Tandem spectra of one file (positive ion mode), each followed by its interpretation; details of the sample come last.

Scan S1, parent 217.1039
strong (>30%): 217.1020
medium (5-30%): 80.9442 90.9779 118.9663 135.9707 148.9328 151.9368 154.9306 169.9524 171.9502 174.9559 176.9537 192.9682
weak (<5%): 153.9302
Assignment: Likely inorganic or metal-containing ion. A better scan would help confirm this. Estimated probability 0.78. RT = 792 s

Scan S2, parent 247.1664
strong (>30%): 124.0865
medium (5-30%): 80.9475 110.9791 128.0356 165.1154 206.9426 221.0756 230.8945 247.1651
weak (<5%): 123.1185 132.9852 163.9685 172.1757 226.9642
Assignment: Composition C12H19N6+; not identified further. A better scan would help confirm this. Estimated probability 0.92. RT = 792 s.
Fragment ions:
- 124.0865 C6H10N3+ (C6H9N3 lost)
- 247.1651 C12H19N6+ precursor

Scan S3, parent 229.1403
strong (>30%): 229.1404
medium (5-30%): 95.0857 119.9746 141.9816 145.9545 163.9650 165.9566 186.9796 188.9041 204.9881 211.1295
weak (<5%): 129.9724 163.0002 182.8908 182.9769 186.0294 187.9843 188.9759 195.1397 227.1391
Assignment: Losses from the precursor: H2O to 211.1295. RT = 793 s

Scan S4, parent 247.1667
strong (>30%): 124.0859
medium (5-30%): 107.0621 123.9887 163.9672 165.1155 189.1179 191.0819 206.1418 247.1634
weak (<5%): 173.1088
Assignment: Tentative composition C12H19N6+. A better scan would help confirm this. Estimated probability 0.90. RT = 794 s.
Fragment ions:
- 124.0859 C6H10N3+ (C6H9N3 lost)
- 247.1634 C12H19N6+ precursor

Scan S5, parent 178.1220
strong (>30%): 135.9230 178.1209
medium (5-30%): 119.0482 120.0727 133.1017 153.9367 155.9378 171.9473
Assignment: Composition C11H16NO+; not identified further. A better scan would help confirm this. RT = 794 s

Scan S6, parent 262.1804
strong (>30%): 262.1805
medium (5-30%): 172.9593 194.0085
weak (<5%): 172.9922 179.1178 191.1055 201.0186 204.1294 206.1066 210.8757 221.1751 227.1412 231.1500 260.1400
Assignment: Tentative composition C16H24NO2+. A better scan would help confirm this. RT = 795 s

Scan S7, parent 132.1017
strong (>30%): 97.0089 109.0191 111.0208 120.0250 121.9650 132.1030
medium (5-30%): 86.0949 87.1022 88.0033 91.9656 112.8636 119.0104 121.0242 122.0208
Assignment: Tentative composition C6H14NO2+. Some main peaks are unassigned, so the spectrum may be mixed. RT = 796 s

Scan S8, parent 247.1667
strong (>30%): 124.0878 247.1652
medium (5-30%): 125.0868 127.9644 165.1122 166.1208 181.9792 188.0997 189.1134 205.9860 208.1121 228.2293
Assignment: Tentative composition C12H19N6+. A better scan would help confirm this. RT = 797 s

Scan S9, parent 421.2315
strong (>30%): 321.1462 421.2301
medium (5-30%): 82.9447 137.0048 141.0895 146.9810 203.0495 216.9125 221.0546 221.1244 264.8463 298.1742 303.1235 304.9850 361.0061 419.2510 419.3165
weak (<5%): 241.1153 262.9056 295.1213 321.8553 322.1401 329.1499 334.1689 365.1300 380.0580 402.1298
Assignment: Composition C18H39NaO7P+; not identified further. RT = 797 s

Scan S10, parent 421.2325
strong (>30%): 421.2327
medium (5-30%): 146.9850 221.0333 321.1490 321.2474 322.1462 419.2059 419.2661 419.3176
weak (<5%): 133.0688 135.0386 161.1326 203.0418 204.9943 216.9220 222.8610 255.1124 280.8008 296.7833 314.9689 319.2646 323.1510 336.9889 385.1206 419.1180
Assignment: Composition C18H39NaO7P+; not identified further. A better scan would help confirm this. RT = 798 s

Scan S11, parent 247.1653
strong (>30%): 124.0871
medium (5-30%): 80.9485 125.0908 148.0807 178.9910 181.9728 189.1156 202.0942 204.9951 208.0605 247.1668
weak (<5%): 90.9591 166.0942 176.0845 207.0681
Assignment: Tentative composition C12H19N6+. A better scan would help confirm this. Estimated probability 0.79. RT = 799 s.
Fragment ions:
- 124.0871 C6H10N3+ (C6H9N3 lost)
- 247.1668 C12H19N6+ precursor

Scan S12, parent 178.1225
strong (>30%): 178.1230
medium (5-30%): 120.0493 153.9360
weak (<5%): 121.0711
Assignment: Tentative composition C11H16NO+. RT = 799 s

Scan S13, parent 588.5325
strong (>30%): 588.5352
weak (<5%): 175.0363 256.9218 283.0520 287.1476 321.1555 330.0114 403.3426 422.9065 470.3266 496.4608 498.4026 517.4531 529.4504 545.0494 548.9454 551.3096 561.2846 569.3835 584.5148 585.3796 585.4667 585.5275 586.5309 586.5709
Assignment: Composition C36H71NNaO3+; not identified further. Another ion of the same compound would help confirm this. RT = 806 s

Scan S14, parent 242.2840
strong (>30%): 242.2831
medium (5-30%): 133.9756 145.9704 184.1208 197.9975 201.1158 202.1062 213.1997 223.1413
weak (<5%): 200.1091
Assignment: Composition C16H36N+; not identified further. RT = 809 s

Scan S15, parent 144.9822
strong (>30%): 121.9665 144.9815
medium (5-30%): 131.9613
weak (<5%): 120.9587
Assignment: Likely inorganic or metal-containing ion. Estimated probability 0.80. RT = 809 s

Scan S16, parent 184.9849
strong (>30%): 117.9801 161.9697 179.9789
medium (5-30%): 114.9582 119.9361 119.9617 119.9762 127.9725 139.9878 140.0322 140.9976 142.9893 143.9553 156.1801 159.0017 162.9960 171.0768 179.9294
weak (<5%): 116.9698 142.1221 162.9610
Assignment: Likely inorganic or metal-containing ion. Estimated probability 0.80. RT = 813 s

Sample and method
Instrument: maXis
Run type: pooled QC
Data set: CalTech murine model autism study
Tags: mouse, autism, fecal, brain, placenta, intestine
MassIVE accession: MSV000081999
